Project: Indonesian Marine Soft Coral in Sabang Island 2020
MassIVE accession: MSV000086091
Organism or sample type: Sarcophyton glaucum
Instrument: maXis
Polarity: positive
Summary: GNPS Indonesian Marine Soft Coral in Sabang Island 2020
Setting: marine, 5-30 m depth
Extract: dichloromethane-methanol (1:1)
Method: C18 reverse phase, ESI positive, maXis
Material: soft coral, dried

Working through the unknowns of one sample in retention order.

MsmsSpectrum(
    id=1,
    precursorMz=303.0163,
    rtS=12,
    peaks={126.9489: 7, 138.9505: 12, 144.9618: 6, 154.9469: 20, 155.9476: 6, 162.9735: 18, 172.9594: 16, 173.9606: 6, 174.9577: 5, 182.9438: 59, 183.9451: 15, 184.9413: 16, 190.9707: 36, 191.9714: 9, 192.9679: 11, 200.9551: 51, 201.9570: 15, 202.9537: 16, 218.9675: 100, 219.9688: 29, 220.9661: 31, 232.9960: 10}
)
Reads as inorganic or metal-containing ion.

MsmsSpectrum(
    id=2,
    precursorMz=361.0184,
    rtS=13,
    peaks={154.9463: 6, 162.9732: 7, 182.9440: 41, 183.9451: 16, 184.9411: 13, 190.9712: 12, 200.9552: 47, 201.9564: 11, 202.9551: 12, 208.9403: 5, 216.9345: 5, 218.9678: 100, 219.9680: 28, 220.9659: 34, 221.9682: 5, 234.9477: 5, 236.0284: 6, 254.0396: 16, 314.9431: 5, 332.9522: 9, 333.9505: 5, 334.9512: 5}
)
Reads as inorganic or metal-containing ion.

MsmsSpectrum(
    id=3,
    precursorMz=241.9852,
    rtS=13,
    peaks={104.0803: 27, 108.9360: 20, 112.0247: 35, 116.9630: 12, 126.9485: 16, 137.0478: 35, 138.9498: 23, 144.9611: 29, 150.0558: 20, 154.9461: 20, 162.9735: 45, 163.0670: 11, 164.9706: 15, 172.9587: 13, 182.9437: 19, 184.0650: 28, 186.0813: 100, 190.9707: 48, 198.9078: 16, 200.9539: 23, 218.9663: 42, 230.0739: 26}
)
Reads as inorganic or metal-containing ion.

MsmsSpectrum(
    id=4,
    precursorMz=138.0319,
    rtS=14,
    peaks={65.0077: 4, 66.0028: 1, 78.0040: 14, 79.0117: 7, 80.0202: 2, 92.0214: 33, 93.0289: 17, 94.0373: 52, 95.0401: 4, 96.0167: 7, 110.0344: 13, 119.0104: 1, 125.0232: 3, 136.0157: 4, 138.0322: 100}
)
Low-mass fragments fit 125.0232 C6H5O3+. No confident formula. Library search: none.

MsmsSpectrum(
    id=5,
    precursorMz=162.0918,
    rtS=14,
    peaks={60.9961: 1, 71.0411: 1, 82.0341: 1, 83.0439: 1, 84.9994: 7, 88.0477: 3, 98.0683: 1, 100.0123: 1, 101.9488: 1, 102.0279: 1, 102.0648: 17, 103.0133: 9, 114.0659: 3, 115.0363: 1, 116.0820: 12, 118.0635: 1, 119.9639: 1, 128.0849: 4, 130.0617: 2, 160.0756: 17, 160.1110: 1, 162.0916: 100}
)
No confident formula. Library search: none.

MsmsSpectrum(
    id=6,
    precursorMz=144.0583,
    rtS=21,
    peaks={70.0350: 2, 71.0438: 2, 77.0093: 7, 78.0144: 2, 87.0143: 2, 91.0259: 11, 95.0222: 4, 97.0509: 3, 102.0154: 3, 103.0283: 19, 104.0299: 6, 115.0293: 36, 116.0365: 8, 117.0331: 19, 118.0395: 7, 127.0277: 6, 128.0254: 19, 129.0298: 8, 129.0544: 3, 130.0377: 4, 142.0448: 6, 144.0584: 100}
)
No confident formula. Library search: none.

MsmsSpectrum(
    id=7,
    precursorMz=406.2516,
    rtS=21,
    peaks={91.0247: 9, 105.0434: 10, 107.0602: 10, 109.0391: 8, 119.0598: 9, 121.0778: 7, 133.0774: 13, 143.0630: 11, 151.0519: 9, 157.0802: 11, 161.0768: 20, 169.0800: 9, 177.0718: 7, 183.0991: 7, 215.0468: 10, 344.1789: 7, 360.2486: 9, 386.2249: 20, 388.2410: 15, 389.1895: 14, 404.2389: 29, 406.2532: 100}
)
Losses from the precursor: H2O to 388.2410. Low-mass fragments fit 119.0598 C7H7N2+, 109.0391 C5H5N2O+, 107.0602 C6H7N2+. No confident formula. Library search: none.

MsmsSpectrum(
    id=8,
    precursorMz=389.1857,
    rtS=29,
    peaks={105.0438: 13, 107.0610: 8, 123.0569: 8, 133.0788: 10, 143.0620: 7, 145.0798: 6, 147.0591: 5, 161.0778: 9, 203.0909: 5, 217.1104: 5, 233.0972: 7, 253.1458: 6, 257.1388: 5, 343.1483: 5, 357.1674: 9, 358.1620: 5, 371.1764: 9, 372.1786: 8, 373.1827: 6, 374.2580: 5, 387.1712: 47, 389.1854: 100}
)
Low-mass fragments fit 107.0610 C6H7N2+. No confident formula. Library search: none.

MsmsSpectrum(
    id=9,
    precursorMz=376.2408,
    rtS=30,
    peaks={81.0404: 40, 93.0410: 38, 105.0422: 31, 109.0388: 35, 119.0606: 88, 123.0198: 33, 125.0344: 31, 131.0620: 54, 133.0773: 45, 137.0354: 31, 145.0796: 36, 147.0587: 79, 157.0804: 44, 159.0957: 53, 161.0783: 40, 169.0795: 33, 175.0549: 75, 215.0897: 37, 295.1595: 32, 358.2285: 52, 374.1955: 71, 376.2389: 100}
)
Losses from the precursor: H2O to 358.2285. Low-mass fragments fit 125.0344 C5H5N2O2+, 119.0606 C7H7N2+. No confident formula. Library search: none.

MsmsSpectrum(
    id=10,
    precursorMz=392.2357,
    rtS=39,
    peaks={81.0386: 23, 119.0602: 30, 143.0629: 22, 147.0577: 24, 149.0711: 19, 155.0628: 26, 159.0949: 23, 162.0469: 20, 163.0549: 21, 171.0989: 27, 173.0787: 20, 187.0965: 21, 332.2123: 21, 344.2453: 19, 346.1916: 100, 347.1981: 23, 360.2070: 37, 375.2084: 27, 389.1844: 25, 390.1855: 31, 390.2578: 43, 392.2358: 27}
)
Losses from the precursor: NH3 to 375.2084. Low-mass fragments fit 119.0602 C7H7N2+. No confident formula. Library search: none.

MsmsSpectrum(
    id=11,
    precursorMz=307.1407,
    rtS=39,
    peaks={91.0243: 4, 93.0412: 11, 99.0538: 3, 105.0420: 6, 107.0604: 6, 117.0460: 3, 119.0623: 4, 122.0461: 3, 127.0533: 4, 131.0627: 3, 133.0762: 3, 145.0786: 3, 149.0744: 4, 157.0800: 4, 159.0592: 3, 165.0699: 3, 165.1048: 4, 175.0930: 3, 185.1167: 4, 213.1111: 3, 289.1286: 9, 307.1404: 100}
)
Ion formula probably C14H19N4O4+.

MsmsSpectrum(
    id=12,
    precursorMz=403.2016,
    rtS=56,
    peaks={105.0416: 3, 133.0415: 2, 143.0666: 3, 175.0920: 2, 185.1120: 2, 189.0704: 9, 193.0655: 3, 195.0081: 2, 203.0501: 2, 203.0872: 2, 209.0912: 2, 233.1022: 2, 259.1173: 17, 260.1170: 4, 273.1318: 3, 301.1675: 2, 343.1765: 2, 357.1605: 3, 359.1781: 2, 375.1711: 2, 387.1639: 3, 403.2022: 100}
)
No confident formula. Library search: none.

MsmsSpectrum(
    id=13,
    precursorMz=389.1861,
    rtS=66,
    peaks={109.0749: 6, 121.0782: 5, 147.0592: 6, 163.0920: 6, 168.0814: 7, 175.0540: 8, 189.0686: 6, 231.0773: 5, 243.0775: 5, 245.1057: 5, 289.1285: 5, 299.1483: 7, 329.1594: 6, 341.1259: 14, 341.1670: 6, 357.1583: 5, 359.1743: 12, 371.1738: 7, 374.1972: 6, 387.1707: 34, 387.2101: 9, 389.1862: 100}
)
Losses from the precursor: H2O to 371.1738, CH2O to 359.1743, CH4O to 357.1583. Low-mass fragments fit 168.0814 C12H10N+. No confident formula. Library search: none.

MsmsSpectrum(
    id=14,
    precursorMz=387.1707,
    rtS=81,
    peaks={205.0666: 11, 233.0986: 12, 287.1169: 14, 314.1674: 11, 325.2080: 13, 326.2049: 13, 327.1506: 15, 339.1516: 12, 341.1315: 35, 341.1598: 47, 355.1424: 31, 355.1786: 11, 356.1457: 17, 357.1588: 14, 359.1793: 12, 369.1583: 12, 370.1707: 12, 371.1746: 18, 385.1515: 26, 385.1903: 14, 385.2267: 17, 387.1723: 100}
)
Losses from the precursor: H2O to 369.1583, CH2O to 357.1588. No confident formula. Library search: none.

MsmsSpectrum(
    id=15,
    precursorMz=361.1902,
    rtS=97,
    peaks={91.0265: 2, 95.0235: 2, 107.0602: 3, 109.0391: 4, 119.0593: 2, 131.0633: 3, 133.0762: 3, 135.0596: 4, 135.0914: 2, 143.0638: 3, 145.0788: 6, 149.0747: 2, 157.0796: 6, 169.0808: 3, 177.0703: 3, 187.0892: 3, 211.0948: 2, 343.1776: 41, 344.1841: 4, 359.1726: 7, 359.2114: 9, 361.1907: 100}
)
Ion formula probably C21H26N2NaO2+.
Fragment ions: 91.0265 C3H4N2Na+; 95.0235 C4H3N2O+; 107.0602 C6H7N2+; 109.0391 C5H5N2O+; 135.0914 C8H11N2+; 177.0703 C14H9+ (loss of C7H17N2NaO2); 343.1776 C21H24N2NaO+ (loss of H2O); 361.1907 C21H26N2NaO2+ (precursor)
